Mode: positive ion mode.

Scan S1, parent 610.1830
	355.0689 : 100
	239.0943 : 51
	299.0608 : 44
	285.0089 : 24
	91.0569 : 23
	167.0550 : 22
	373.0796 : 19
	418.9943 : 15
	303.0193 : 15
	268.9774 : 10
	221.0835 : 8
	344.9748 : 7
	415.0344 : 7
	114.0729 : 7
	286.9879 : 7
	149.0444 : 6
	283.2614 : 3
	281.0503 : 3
Likely siloxane background ion. RT = 13.5 min

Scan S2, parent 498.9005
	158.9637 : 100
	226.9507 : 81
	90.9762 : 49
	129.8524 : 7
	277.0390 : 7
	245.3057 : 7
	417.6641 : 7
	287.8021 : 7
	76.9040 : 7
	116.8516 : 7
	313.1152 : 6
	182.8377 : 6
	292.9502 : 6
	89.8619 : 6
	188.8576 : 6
Likely salt cluster ion: C7H3O10F6Na6+. RT = 13.8 min

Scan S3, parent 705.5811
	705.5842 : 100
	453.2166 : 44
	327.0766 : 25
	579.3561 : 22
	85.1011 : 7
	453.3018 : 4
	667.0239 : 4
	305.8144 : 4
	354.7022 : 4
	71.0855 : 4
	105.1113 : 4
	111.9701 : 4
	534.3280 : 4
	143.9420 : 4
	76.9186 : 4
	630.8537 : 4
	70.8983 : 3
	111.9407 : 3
Low-mass fragments fit 85.1011 C6H13+, 71.0855 C5H11+. RT = 13.2 min

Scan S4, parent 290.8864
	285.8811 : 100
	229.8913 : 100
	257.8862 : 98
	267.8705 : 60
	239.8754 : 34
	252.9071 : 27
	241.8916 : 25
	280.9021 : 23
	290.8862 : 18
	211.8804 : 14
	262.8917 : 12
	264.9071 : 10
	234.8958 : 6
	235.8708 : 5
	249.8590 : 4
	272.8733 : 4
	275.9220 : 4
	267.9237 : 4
Likely inorganic or metal-containing ion. RT = 14.0 min

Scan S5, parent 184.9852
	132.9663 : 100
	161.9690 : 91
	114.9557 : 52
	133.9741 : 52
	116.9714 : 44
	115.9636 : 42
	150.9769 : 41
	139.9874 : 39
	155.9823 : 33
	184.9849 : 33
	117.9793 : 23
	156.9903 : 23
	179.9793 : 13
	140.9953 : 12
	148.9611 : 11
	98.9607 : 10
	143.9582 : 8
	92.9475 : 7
Likely inorganic or metal-containing ion. RT = 14.0 min

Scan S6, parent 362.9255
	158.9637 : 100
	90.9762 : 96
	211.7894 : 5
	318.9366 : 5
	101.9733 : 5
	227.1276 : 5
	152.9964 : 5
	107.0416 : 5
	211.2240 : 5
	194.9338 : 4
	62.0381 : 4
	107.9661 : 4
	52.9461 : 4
Likely inorganic or metal-containing ion. RT = 13.8 min

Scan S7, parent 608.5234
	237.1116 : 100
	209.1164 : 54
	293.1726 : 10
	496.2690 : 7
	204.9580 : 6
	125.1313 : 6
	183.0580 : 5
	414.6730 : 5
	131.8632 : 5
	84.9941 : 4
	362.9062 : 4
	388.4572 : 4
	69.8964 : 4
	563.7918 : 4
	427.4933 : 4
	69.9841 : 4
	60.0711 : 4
Best ion formula, uncertain: C37H70NO5+. A better scan would help confirm this. RT = 13.6 min.
Peak assignments: 237.1116: C13H17O4+; 209.1164: C12H17O3+; 125.1313: C9H17+

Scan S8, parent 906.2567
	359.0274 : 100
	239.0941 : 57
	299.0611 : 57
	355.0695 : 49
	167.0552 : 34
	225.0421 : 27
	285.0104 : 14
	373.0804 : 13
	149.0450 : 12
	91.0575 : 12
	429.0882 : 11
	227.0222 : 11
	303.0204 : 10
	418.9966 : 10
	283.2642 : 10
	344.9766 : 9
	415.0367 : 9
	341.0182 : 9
Likely siloxane background ion. RT = 13.1 min

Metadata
Source given for the study: environmental samples
MS platform: LTQ Orbitrap Elite
Preparation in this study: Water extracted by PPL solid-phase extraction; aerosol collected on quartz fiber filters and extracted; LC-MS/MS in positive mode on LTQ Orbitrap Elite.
Run details: site: Imperial Beach; material: aerosol; method: LC-MS/MS positive mode, LTQ Orbitrap Elite; setting: coastal air; latitude and longitude as deposited: 32.58 N, 117.13 W
Title: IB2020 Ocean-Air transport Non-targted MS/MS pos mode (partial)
